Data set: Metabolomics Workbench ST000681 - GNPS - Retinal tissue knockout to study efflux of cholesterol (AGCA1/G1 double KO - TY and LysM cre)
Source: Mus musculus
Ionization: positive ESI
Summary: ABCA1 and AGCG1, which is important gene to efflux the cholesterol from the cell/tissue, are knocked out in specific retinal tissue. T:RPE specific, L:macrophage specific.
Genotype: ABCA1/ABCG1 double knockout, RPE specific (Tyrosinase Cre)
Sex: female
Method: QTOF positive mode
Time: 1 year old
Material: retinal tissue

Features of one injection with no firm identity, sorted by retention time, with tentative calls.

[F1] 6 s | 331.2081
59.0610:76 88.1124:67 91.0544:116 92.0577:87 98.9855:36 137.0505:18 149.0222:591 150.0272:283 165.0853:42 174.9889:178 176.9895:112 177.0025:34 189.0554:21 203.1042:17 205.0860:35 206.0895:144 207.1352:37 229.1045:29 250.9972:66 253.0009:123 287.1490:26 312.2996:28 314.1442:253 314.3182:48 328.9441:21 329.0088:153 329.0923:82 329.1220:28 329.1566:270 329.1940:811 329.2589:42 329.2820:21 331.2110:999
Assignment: By mass alone: 91.0544 C7H7+, 88.1124 C5H14N+, 59.0610 C2H7N2+.

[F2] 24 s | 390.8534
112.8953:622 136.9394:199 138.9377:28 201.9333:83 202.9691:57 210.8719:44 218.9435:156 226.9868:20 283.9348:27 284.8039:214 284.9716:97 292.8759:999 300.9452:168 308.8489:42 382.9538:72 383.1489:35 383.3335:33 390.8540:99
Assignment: Reads as inorganic or metal-containing ion.

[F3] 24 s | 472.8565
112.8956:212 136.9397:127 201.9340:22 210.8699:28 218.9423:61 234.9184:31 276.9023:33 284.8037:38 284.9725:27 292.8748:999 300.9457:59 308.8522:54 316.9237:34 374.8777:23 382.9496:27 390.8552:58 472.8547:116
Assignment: Reads as inorganic or metal-containing ion.

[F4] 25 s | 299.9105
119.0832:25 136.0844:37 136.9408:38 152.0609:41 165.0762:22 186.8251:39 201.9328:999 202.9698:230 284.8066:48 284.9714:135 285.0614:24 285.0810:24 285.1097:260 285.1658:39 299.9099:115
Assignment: Reads as inorganic or metal-containing ion.

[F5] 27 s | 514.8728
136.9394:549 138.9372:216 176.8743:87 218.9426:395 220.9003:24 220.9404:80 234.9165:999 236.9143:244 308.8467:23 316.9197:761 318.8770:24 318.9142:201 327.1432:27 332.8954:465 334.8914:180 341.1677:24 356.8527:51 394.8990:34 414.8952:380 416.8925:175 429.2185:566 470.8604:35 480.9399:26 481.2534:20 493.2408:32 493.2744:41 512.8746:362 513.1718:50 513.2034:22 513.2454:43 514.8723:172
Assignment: Reads as inorganic or metal-containing ion.

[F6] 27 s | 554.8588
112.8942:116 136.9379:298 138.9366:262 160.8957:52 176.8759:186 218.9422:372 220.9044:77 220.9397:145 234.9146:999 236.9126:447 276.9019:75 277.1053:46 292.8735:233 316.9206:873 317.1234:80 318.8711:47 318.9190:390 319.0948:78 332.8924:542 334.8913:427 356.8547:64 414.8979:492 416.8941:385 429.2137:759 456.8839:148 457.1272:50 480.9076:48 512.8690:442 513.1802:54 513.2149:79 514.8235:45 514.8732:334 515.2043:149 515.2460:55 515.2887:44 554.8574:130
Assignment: Reads as inorganic or metal-containing ion.

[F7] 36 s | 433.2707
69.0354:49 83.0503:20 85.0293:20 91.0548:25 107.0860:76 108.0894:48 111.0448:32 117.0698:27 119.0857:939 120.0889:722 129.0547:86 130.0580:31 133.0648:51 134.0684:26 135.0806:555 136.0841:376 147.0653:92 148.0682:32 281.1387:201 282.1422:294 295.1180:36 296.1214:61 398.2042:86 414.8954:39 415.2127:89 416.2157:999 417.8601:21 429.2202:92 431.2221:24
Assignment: By mass alone: 135.0806 C9H11O+, 129.0547 C6H9O3+, 119.0857 C9H11+, 107.0860 C8H11+.

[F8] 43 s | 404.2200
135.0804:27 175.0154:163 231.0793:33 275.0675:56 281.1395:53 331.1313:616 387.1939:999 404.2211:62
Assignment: Reads as metal adduct ion.

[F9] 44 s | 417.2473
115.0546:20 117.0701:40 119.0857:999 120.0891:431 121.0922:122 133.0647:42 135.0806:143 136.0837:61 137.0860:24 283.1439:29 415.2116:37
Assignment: By mass alone: 135.0806 C9H11O+, 119.0857 C9H11+.

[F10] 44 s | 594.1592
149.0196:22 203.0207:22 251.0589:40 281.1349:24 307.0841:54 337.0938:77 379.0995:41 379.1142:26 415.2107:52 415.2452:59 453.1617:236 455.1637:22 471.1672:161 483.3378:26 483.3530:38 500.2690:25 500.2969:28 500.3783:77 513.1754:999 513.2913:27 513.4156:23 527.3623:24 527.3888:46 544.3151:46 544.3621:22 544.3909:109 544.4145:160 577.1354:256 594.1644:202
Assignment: Formula candidates: C31H32NO7S2+ (61% of fragment height).

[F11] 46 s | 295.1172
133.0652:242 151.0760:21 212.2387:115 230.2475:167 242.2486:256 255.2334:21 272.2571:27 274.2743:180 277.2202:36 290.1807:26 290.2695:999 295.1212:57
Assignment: Tentative composition C15H19O6+. This scan alone may not settle the call. Some main peaks are unassigned, so the spectrum may be mixed.

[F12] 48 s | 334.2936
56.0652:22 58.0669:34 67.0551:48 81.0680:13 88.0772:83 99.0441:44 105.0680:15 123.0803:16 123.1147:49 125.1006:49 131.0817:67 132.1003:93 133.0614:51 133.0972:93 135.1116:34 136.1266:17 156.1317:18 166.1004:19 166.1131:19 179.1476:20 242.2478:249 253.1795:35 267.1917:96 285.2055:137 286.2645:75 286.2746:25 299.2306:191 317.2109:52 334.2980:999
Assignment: By mass alone: 133.0972 C5H13N2O2+, 99.0441 C5H7O2+.

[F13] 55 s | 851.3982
407.1828:108 437.1929:999[C24H30NaO6+] 449.1508:25 453.1674:158 489.1190:32 545.1857:21 559.3423:23 821.3900:41[C47H58NaO11+ (CH2O lost)] 851.3976:255[C48H60NaO12+ (precursor)]
Assignment: Tentative composition C48H60NaO12+.

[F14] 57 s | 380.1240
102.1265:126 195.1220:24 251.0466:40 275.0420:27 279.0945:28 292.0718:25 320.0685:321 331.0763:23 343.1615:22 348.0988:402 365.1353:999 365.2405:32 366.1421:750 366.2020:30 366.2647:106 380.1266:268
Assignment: Tentative composition C20H18N3O5+. Some main peaks are unassigned, so the spectrum may be mixed.

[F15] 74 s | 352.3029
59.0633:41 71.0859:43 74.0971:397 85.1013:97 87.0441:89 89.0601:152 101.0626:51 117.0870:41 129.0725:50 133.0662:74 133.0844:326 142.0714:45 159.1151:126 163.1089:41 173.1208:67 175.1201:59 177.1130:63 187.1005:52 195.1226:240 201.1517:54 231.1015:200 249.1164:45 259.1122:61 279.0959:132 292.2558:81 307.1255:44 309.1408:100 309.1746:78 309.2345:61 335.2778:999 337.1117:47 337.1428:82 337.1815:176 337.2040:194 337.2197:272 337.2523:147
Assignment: By mass alone: 89.0601 C4H9O2+, 87.0441 C4H7O2+, 85.1013 C6H13+, 74.0971 C4H12N+.

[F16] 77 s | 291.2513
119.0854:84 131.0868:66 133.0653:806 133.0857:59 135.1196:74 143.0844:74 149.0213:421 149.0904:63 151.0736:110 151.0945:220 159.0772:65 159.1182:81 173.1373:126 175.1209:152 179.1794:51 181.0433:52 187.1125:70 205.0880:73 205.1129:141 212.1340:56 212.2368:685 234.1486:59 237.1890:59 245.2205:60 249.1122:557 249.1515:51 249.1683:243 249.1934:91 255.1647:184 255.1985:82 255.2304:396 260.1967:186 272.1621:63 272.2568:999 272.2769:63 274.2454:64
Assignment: Neutral losses: 2 H2O to 255.2304.
